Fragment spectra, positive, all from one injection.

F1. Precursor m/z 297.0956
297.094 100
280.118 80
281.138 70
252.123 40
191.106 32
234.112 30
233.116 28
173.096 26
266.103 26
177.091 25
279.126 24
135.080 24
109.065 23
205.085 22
Reads as calcium adduct ion (CaC12H21N2O2S+). (p = 0.56). It comes off at 3.9 min.

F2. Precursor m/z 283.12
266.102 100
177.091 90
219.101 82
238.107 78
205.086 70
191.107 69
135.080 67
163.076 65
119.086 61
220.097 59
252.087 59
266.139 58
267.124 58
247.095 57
Reads as calcium adduct ion (CaC13H23O4+). (p = 0.61). It comes off at 3.9 min.

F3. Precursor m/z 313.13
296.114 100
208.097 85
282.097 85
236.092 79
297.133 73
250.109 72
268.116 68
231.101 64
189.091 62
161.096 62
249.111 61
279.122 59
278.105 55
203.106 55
Reads as calcium adduct ion (CaC12H23N3O4+). (p = 0.58). It comes off at 3.8 min.

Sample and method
Source given for the study: environmental samples
Instrument: Q Exactive
Preparation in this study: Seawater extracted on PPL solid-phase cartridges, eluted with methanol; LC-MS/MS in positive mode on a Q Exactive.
Material: seawater dissolved organic matter
Method: positive mode
Extract: PPL solid-phase extraction
Title: Marine DOM Hawaii K-Bay Survey
